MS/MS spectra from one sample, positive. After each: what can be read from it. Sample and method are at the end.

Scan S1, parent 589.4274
133.084 <1%> = C6H13O3+; 215.127 <2%>; 216.127 <1%>; 283.261 <3%> = C18H35O2+; 311.294 <1%> = C20H39O2+; 377.210 <1%> = C16H34NaO8+; 587.467 <2%>; 589.427 <100%> = precursor
Call: Ion C30H62NaO9+, likely [M+Na]+ of C30H62O9; structure open. This ion alone may not settle the call. Observed at 9.1 min.

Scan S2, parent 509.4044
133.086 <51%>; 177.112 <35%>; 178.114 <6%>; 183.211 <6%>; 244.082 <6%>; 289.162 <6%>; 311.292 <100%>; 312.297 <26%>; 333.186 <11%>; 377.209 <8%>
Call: Composition C27H57O8+; not identified further. This ion alone may not settle the call. Much of the strong signal is not assigned to this ion. Observed at 9.2 min.

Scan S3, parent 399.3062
311.293 <48%> = C20H39O2+ loss of CH5NaO3; 312.294 <10%>; 313.302 <2%>; 399.306 <100%> = precursor
Call: [M+Na]+ of C21H44O5; a weak lead is 2-[2-[2-(2-tridecan-7-yloxyethoxy)ethoxy]ethoxy]ethanol, CCCCCCC(CCCCCC)OCCOCCOCCOCCO or something close to it. Likely class: Organooxygen compounds. This ion alone may not settle the call. Observed at 9.2 min.

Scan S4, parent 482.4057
133.086 <100%>; 177.112 <80%>; 183.210 <21%> = C13H27+; 195.122 <12%> = C8H19O5+; 221.138 <9%>; 239.148 <21%> = C10H23O6+; 283.174 <59%> = C12H27O7+; 284.175 <9%>; 465.375 <28%> = C25H53O7+ loss of NH3; 466.376 <11%> = C24H52NO7+ loss of CH4
Call: Ion C25H56NO7+, likely [M+NH4]+ of C25H52O7; structure open. Observed at 9.2 min.
Candidates for C25H52O7 [M+NH4]+, with the chance of each: CCCCCCCCCCCCCOCCOCCOCCOCCOCCOCCO, p=0.24; CCCCCCCCCCCC(C)OCCOCCOCCOCCOCCOCCO (in silico), p=0.08; not listed, p=0.68

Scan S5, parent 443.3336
311.294 <100%> = C20H39O2+; 312.297 <18%>; 325.307 <3%>; 443.334 <41%> = precursor
Call: Ion C23H48NaO6+, likely [M+Na]+ of C23H48O6; structure open. Likely class: Organooxygen compounds. This ion alone may not settle the call. Observed at 9.3 min.

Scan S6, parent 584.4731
133.085 <100%> = C6H13O3+; 177.112 <76%>; 197.225 <17%> = C14H29+; 221.138 <17%> = C10H21O5+; 285.278 <29%> = C18H37O2+; 329.302 <14%>; 371.226 <35%> = C16H35O9+; 567.445 <42%> = C30H63O9+ loss of NH3; 568.446 <16%>; 584.472 <10%> = precursor
Call: [M+NH4]+ of C30H62O9; a weak lead is CCCCCCCCCCCCCCOCCOCCOCCOCCOCCOCCOCCOCCO or something close to it. Likely class: Organooxygen compounds. Observed at 9.6 min.
Candidates for C30H62O9 [M+NH4]+, with the chance of each: CCCCCCCCCCCCCCOCCOCCOCCOCCOCCOCCOCCOCCO, p=0.52; not listed, p=0.48

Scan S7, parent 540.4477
133.086 <100%>; 134.089 <9%>; 177.111 <61%>; 197.226 <12%> = C14H29+; 221.137 <12%>; 285.279 <13%> = C18H37O2+; 327.201 <29%> = C14H31O8+; 329.303 <9%>; 523.418 <24%> = C28H59O8+ loss of NH3; 524.422 <9%>
Call: Ion C28H62NO8+, likely [M+NH4]+ of C28H58O8; structure open. Likely class: Organooxygen compounds. This scan alone may not settle the call. Observed at 9.6 min.
Candidates for C28H58O8 [M+NH4]+, with the chance of each: CCCCCCCCCCCCCCOCCOCCOCCOCCOCCOCCOCCO, p=0.36; not listed, p=0.64

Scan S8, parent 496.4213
133.086 <100%>; 134.091 <10%>; 177.111 <56%>; 178.114 <11%>; 195.121 <16%> = C8H19O5+; 197.225 <20%> = C14H29+; 239.148 <18%> = C10H23O6+; 283.175 <54%> = C12H27O7+; 285.277 <15%>; 479.391 <24%> = C26H55O7+ loss of NH3
Call: Ion C26H58NO7+, likely [M+NH4]+ of C26H54O7; structure open. This scan alone may not settle the call. Observed at 9.6 min.
Candidates for C26H54O7 [M+NH4]+, with the chance of each: 3,6,9,12,15,18-Hexaoxadotriacontan-1-ol, CCCCCCCCCCCCCCOCCOCCOCCOCCOCCOCCO, p=0.42; not listed, p=0.58

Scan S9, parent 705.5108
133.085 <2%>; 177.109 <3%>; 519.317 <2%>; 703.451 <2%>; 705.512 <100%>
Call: Best ion formula, uncertain: C36H74NaO11+. Observed at 9.8 min.

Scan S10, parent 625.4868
127.151 <6%>; 133.086 <33%> = C6H13O3+; 155.182 <8%>; 177.112 <17%>; 211.240 <6%> = C15H31+; 283.262 <100%> = C18H35O2+; 284.267 <20%>; 299.290 <9%>
Call: [M+H]+ of C33H68O10; a weak lead is CCCCCCCCCCCCCCCOCCOCCOCCOCCOCCOCCOCCOCCOCCO or something close to it. Observed at 10.0 min.
Candidates for C33H68O10 [M+H]+, with the chance of each: CCCCCCCCCCCCCCCOCCOCCOCCOCCOCCOCCOCCOCCOCCO, p=0.55; not listed, p=0.45

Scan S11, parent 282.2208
106.067 <4%>; 134.097 <100%> = C9H12N+; 135.099 <10%>; 148.113 <4%> = C10H14N+; 170.096 <3%>; 210.126 <12%> = C15H16N+ loss of C5H12; 211.133 <18%>; 212.138 <3%>; 224.139 <4%>; 282.221 <92%> = precursor
Call: [M+H]+ of C20H27N; best candidate, uncertain: N-phenyl-4-(2,4,4-trimethylpentan-2-yl)aniline, CC(C)(C)CC(C)(C)c1ccc(Nc2ccccc2)cc1. Likely class: Benzene and substituted derivatives. Observed at 10.0 min.
Candidates for C20H27N [M+H]+, with the chance of each: N-phenyl-4-(2,4,4-trimethylpentan-2-yl)aniline, CC(C)(C)CC(C)(C)c1ccc(Nc2ccccc2)cc1, p=0.57; DBDPA, CC(C)(C)c1ccc(Nc2ccc(C(C)(C)C)cc2)cc1, p=0.10; 4-(2-methylheptan-2-yl)-N-phenylaniline, CCCCCC(C)(C)c1ccc(Nc2ccccc2)cc1, p=0.06; not listed, p=0.27

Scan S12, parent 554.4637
117.090 <8%> = C6H13O2+; 133.086 <100%>; 134.087 <11%>; 177.112 <44%>; 211.241 <15%> = C15H31+; 221.139 <8%>; 299.292 <9%> = C19H39O2+; 327.201 <35%> = C14H31O8+; 537.436 <16%> = C29H61O8+ loss of NH3; 538.438 <12%>
Call: [M+NH4]+ of C29H60O8; a weak lead is CCCCCCCCCCCCCCCOCCOCCOCCOCCOCCOCCOCCO or something close to it. Likely class: Organooxygen compounds. Observed at 10.1 min.
Candidates for C29H60O8 [M+NH4]+, with the chance of each: CCCCCCCCCCCCCCCOCCOCCOCCOCCOCCOCCOCCO, p=0.54; not listed, p=0.46

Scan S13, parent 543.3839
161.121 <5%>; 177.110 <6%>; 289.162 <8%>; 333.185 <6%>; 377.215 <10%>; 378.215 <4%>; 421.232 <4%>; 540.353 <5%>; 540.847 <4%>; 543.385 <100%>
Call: Composition C28H56NaO8+; not identified further. This ion alone may not settle the call. Observed at 10.1 min.

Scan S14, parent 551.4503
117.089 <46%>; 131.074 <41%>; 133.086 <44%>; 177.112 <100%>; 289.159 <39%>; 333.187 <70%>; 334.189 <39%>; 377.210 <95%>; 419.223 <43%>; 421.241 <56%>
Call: Best ion formula, uncertain: C30H63O8+. This ion alone may not settle the call. Much of the strong signal is not assigned to this ion. Observed at 10.2 min.

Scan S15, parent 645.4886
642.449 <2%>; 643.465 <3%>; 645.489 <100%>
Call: Best ion formula, uncertain: C34H70NaO9+. This ion alone may not settle the call. Observed at 10.8 min.

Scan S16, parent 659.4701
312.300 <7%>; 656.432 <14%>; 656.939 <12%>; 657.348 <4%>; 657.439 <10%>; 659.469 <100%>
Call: Best ion formula, uncertain: C42H64N2O2P+. This scan alone may not settle the call. Observed at 10.8 min.

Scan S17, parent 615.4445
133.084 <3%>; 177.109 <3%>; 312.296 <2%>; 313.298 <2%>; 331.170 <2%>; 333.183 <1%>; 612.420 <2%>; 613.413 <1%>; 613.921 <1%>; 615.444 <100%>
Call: Composition C32H64NaO9+; not identified further. This ion alone may not settle the call. Observed at 10.8 min.

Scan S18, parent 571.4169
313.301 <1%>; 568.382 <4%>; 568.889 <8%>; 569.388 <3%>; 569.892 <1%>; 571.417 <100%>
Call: Composition C30H60NaO8+; not identified further. This ion alone may not settle the call. Observed at 10.9 min.

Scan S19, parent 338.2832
106.066 <3%> = C7H8N+; 134.096 <33%> = C9H12N+; 135.101 <2%>; 226.154 <2%>; 256.261 <1%>; 266.189 <8%> = C19H24N+ (*C(C)(C)c1ccc(Nc2ccc(C(C)(C)C)cc2)cc1); 267.195 <11%>; 268.202 <3%>; 282.222 <1%> = C20H28N+ loss of C4H8; 338.283 <100%> = precursor
Call: [M+H]+ of C24H35N, probably CC(C)(C)CC(C)(C)c1ccc(Nc2ccc(C(C)(C)C)cc2)cc1. Likely class: Benzene and substituted derivatives. Observed at 11.0 min.
Candidates for C24H35N [M+H]+, with the chance of each: CC(C)(C)CC(C)(C)c1ccc(Nc2ccc(C(C)(C)C)cc2)cc1, p=0.75; not listed, p=0.25

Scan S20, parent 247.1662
107.060 <11%> = C6H7N2+; 124.087 <100%> = C6H10N3+; 125.090 <6%>; 148.087 <36%> = C8H10N3+ loss of C4H9N3; 149.089 <3%>; 165.113 <12%> = C8H13N4+ loss of C4H6N2; 189.112 <5%> = C10H13N4+ loss of C2H6N2
Call: Best ion formula, uncertain: C12H19N6+. Observed at 14.2 min.

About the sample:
Source given for the study: Homo sapiens
Acquired on: maXis
Health: no asthma
Material: child mattress dust
Study: Mattress Dust
Accession: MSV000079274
